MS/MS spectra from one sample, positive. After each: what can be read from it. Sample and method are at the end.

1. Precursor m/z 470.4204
strong (>30%): 85.1017 [C6H13+] 155.0701 [C8H11O3+]
medium (5-30%): 80.9484 81.0704 [C6H9+] 109.0650 [C7H9O+] 127.0754 [C7H11O2+] 127.1483 [C9H19+] 149.0231 173.0811 [C8H13O4+] 281.2110 330.1749 371.2203
weak (<5%): 171.0065 189.0161 299.2202 329.1733 425.3636
Annotation?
Tentatively bis(8-methylnonyl) cyclohexane-1,2-dicarboxylate, CC(C)CCCCCCCOC(=O)C1CCCCC1C(=O)OCCCCCCCC(C)C or a related isomer (C28H52O4, [M+NH4]+). Likely class: Fatty Acyls. Retention 7.3 min.
Structure candidates for C28H52O4 [M+NH4]+, most likely first: CC(C)CCCCCCCCOC(=O)C1CCCCC1C(=O)OCCCCCCC(C)C (0.21) | bis(8-methylnonyl) cyclohexane-1,2-dicarboxylate, CC(C)CCCCCCCOC(=O)C1CCCCC1C(=O)OCCCCCCCC(C)C (0.11) | 1-O-nonyl 2-O-undecyl cyclohexane-1,2-dicarboxylate, CCCCCCCCCCCOC(=O)C1CCCCC1C(=O)OCCCCCCCCC (0.05) | CCCCCCCCCCCOC(=O)C1CCCCC1C(=O)OCCCCCCC(C)C (0.04) | other (0.59)

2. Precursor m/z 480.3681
strong (>30%): 149.0233 [C8H5O3+]
medium (5-30%): 83.0861 [C6H11+] 85.1017 [C6H13+] 125.1325 [C9H17+] 127.1483 [C9H19+] 143.1432 [C9H19O+] 167.0338 [C8H7O4+] 293.1743 [C17H25O4+]
weak (<5%): 275.1642 417.3003
What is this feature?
C28H50NO5+; most likely C28H46O5 as [M+NH4]+. No structure assigned. Likely class: Benzene and substituted derivatives. Retention 7.2 min.

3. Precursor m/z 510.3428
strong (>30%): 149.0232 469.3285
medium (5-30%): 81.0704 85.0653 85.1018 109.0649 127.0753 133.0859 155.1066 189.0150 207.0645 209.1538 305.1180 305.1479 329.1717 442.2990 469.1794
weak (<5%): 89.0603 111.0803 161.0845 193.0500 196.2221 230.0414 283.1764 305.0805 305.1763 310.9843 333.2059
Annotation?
Tentative composition C28H48NO7+. This scan alone may not settle the call. Much of the strong signal is not assigned to this ion. Retention 7.1 min.

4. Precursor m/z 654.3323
strong (>30%): 337.0228 525.1801 [C25H35O8P2+] 581.2426 [C29H43O8P2+] 637.3049 [C33H51O8P2+]
medium (5-30%): 83.0497 [C5H7O+] 147.1166 [C11H15+] 305.1072 [C13H23O4P2+] 305.1382 305.1668 393.0872 [C15H23O8P2+] 469.1189 [C21H27O8P2+]
weak (<5%): 95.0864 239.0470 [C11H12O4P+] 254.0686 283.9854 525.1077
Best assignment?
[M+NH4]+ of C33H50O8P2; best candidate, uncertain: CC(C)(C)c1ccc(OP2(=O)OCC3(CO2)COP(=O)(Oc2ccc(C(C)(C)C)cc2C(C)(C)C)OC3)c(C(C)(C)C)c1. Likely class: Organic phosphoric acids and derivatives. Retention 7.1 min.
Structure candidates for C33H50O8P2 [M+NH4]+, most likely first: CC(C)(C)c1ccc(OP2(=O)OCC3(CO2)COP(=O)(Oc2ccc(C(C)(C)C)cc2C(C)(C)C)OC3)c(C(C)(C)C)c1 (0.66) | other (0.34)

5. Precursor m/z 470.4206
strong (>30%): 155.0702 [C8H11O3+]
medium (5-30%): 80.9485 81.0705 [C6H9+] 85.1017 [C6H13+] 109.0652 [C7H9O+] 127.0754 [C7H11O2+] 149.0234 281.2126 305.1494
weak (<5%): 82.9455 83.0861 90.9771 127.1480 173.0802 216.9232 305.1813
What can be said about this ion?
Tentatively bis(8-methylnonyl) cyclohexane-1,2-dicarboxylate, CC(C)CCCCCCCOC(=O)C1CCCCC1C(=O)OCCCCCCCC(C)C or a related isomer (C28H52O4, [M+NH4]+). Likely class: Fatty Acyls. Retention 7.7 min.
Structure candidates for C28H52O4 [M+NH4]+, most likely first: CC(C)CCCCCCCCOC(=O)C1CCCCC1C(=O)OCCCCCCC(C)C (0.21) | bis(8-methylnonyl) cyclohexane-1,2-dicarboxylate, CC(C)CCCCCCCOC(=O)C1CCCCC1C(=O)OCCCCCCCC(C)C (0.11) | 1-O-nonyl 2-O-undecyl cyclohexane-1,2-dicarboxylate, CCCCCCCCCCCOC(=O)C1CCCCC1C(=O)OCCCCCCCCC (0.05) | CCCCCCCCCCCOC(=O)C1CCCCC1C(=O)OCCCCCCC(C)C (0.04) | other (0.59)

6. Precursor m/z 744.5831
strong (>30%): 89.0603 [C4H9O2+] 133.0860 [C6H13O3+]
medium (5-30%): 83.0860 [C6H11+] 85.1018 [C6H13+] 87.0445 [C4H7O2+] 97.1016 [C7H13+] 117.0911 [C6H13O2+] 177.1122 [C8H17O4+] 305.1072 [C9H21O11+] 305.1452 305.1777 313.3079
weak (<5%): 111.1172 [C8H15+] 153.0094 257.7137 481.0958 727.5440
Identity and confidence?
Tentatively CCCCCCCCCCCCCCCCOCCOCCOCCOCCOCCOCCOCCOCCOCCOCCOCCO or a related isomer (C38H78O12, [M+NH4]+). Likely class: Organooxygen compounds. Retention 7.6 min.
Structure candidates for C38H78O12 [M+NH4]+, most likely first: CCCCCCCCCCCCCCCCOCCOCCOCCOCCOCCOCCOCCOCCOCCOCCOCCO (0.62) | other (0.38)

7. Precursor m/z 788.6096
strong (>30%): 89.0602 [C4H9O2+] 133.0861 [C6H13O3+]
medium (5-30%): 85.1020 [C6H13+] 87.0445 [C4H7O2+] 97.1015 [C7H13+] 117.0910 [C6H13O2+] 177.1123 [C8H17O4+] 305.1224 [C13H21O8+] 305.1529 [C21H21O2+] 305.1814
weak (<5%): 83.0862 [C6H11+] 86.0758 111.1170 171.1547 221.1382 [C10H21O5+] 281.3401 313.3109 [C20H41O2+] 683.4395 788.6058 [C40H86NO13+ (precursor)]
What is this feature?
Tentatively CCCCCCCCCCCCCCCCOCCOCCOCCOCCOCCOCCOCCOCCOCCOCCOCCOCCO or a related isomer (C40H82O13, [M+NH4]+). Likely class: Organooxygen compounds. Retention 7.6 min.
Structure candidates for C40H82O13 [M+NH4]+, most likely first: CCCCCCCCCCCCCCCCOCCOCCOCCOCCOCCOCCOCCOCCOCCOCCOCCOCCO (0.38) | CCCCCCCCC(CCCCCC)COCCOCCOCCOCCOCCOCCOCCOCCOCCOCCOCCOCCO (0.05) | CCCCCCCCCCCCC(CC)COCCOCCOCCOCCOCCOCCOCCOCCOCCOCCOCCOCCO (0.04) | other (0.53)

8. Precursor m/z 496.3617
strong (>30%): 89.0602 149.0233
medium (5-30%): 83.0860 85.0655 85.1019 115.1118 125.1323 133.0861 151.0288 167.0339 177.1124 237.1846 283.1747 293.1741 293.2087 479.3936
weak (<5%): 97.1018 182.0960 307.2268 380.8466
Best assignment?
Small ions: 125.1323 C9H17+, 89.0602 C4H9O2+, 85.1019 C6H13+, 85.0655 C5H9O+, 83.0860 C6H11+. No confident formula. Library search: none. Retention 7.3 min.

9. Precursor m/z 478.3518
strong (>30%): 85.1017 [C6H13+] 123.1170 [C9H15+] 141.1273 [C9H17O+] 149.0234 [C8H5O3+]
medium (5-30%): 81.0704 [C6H9+] 85.0653 [C5H9O+] 127.1485 [C9H19+] 209.1534 [C13H21O2+] 275.1643 [C17H23O3+] 293.1740 [C17H25O4+] 305.1422 305.1721
weak (<5%): 80.9483 83.0859 [C6H11+] 95.0861 [C7H11+] 152.8069 155.1423 167.0332 223.1687 [C14H23O2+] 225.1837 305.1119 435.1274
Identity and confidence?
Tentative composition C28H48NO5+. Retention 7.5 min.

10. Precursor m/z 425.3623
strong (>30%): 81.0704 [C6H9+] 85.1017 [C6H13+ (piece *CCCC(C)C)] 155.0702 [C8H11O3+]
medium (5-30%): 109.0651 [C7H9O+] 127.0755 [C7H11O2+]
weak (<5%): 127.1483 [C9H19+ (piece *CCCCCCC(C)C)] 173.0809 [C8H13O4+] 281.2110
What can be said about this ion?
Likely DINCH, CC(C)CCCCCCOC(=O)C1CCCCC1C(=O)OCCCCCCC(C)C (C26H48O4, [M+H]+). Likely class: Fatty Acyls. Retention 7.5 min.
Structure candidates for C26H48O4 [M+H]+, most likely first: DINCH, CC(C)CCCCCCOC(=O)C1CCCCC1C(=O)OCCCCCCC(C)C (0.82) | dinonyl cyclohexane-1,2-dicarboxylate, CCCCCCCCCOC(=O)C1CCCCC1C(=O)OCCCCCCCCC (0.04) | other (0.14)

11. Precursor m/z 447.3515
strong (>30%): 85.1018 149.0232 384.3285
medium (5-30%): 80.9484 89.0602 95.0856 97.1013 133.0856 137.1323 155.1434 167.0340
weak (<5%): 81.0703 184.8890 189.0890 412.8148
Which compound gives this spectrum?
Small ions: 155.1434 C10H19O+, 137.1323 C10H17+, 97.1013 C7H13+, 95.0856 C7H11+, 89.0602 C4H9O2+, 85.1018 C6H13+. No confident formula. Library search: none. Retention 7.6 min.

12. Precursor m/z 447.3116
strong (>30%): 85.1017 [C6H13+] 137.1324 [C10H17+] 149.0233 [C8H5O3+] 384.3291
medium (5-30%): 80.9484 81.0706 [C6H9+] 95.0860 [C7H11+] 97.1018 [C7H13+] 127.1480 [C9H19+] 155.1433 [C10H19O+] 167.0341 [C8H7O4+] 305.1480 305.1790
weak (<5%): 83.0858 85.0654 [C5H9O+] 87.9191 91.0774 99.0808 [C6H11O+] 305.1145 392.1232
Annotation?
C27H43O5+; most likely C27H42O5 as [M+H]+. No structure assigned. Retention 7.7 min.

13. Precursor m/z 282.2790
strong (>30%): 83.0862 [C6H11+] 95.0860 [C7H11+] 97.1015 [C7H13+] 247.2422 [C18H31+] 282.2784 [C18H36NO+ (precursor)]
medium (5-30%): 80.9484 81.0704 [C6H9+] 85.1018 [C6H13+] 93.0702 [C7H9+] 97.0654 [C6H9O+] 100.0759 [C5H10NO+] 107.0859 [C8H11+] 109.1015 [C8H13+] 111.0807 [C7H11O+] 111.1171 [C8H15+] 114.0914 [C6H12NO+] 121.1015 [C9H13+] 123.1167 [C9H15+] 125.0965 [C8H13O+] 125.1326 [C9H17+] 128.1069 [C7H14NO+] 134.0961 135.1170 [C10H15+] 149.1327 [C11H17+] 153.1261 191.1797 265.2520 [C18H33O+]
Which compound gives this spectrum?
Tentatively the lipid FA 18:1 amide (C18H35NO, [M+H]+). Retention 7.2 min.

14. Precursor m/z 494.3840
strong (>30%): 149.0232 [C8H5O3+]
medium (5-30%): 78.0358 83.0859 [C6H11+] 85.1017 [C6H13+] 97.1015 [C7H13+] 167.0339 [C8H7O4+] 193.9084 197.0118 305.1320 305.1627 311.2188 373.1465 375.1200 431.3143
What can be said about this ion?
Tentative composition C29H52NO5+. Retention 7.6 min.
Structure candidates for C29H48O5 [M+NH4]+, most likely first: CCCCCCCCCCCCCCCCCOC(=O)c1ccccc1C(=O)OCCOCC (0.04) | CCCCCCCCCCCCCCOC(=O)c1ccccc1C(=O)OCCC(C)CCOC (0.04) | CCCCCCCCCCCCCCOC(=O)c1ccccc1C(=O)OC(C)COC(C)(C)C (0.03) | other (0.89)

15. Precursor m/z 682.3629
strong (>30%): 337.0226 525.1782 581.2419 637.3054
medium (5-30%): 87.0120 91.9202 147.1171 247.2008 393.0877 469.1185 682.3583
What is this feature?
Losses from the precursor: C2H7N to 637.3054. Small ions: 147.1171 C11H15+. Ranked ion formulas (unconfirmed): C35H56NO10S+ 0.13. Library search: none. Retention 7.1 min.

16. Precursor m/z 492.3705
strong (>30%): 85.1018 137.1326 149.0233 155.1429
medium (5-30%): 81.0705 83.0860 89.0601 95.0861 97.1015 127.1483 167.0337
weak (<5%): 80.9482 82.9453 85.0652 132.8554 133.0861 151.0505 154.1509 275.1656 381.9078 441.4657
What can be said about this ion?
Small ions: 137.1326 C10H17+, 127.1483 C9H19+, 97.1015 C7H13+, 95.0861 C7H11+, 89.0601 C4H9O2+, 85.1018 C6H13+, 83.0860 C6H11+, 81.0705 C6H9+. No confident formula. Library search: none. Retention 7.6 min.

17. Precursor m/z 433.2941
strong (>30%): 85.1017 [C6H13+] 123.1171 [C9H15+] 141.1274 [C9H17O+] 149.0233 [C8H5O3+]
medium (5-30%): 81.0704 [C6H9+] 83.0860 [C6H11+] 225.1487 [C13H21O3+]
weak (<5%): 85.0657 95.0862 [C7H11+] 127.1478 [C9H19+] 203.8040 209.1539 [C13H21O2+]
Identity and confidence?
C26H41O5+; most likely C26H40O5 as [M+H]+. No structure assigned. Likely class: Benzene and substituted derivatives. Retention 7.3 min.

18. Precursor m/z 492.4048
strong (>30%): 149.0233 [C8H5O3+] 150.0266
medium (5-30%): 85.1017 [C6H13+] 167.0338 [C8H7O4+] 168.0370
weak (<5%): 86.1050
Identity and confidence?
Tentatively Diundecyl phthalate, CCCCCCCCCCCOC(=O)c1ccccc1C(=O)OCCCCCCCCCCC or a related isomer (C30H50O4, [M+NH4]+). Likely class: Benzene and substituted derivatives. Retention 7.3 min.
Structure candidates for C30H50O4 [M+NH4]+, most likely first: Diundecyl phthalate, CCCCCCCCCCCOC(=O)c1ccccc1C(=O)OCCCCCCCCCCC (0.51) | bis(9-methyldecyl) benzene-1,2-dicarboxylate, CC(C)CCCCCCCCOC(=O)c1ccccc1C(=O)OCCCCCCCCC(C)C (0.03) | other (0.46)

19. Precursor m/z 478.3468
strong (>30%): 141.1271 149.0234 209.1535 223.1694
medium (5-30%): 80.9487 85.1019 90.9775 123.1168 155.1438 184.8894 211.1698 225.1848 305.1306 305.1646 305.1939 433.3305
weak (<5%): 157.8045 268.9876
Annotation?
Small ions: 155.1438 C10H19O+, 123.1168 C9H15+, 85.1019 C6H13+. No confident formula. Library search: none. Retention 7.6 min.

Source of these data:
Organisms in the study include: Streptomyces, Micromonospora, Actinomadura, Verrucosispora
Instrument: Q Exactive
Preparation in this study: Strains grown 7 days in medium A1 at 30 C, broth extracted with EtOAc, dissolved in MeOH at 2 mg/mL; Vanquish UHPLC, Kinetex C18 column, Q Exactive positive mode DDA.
Sample metadata: medium: medium A1; material: bacterial culture crude extract; time: 7 days; strain: PTE-072; method: Q Exactive, C18, positive mode; extract: ethyl acetate
Project: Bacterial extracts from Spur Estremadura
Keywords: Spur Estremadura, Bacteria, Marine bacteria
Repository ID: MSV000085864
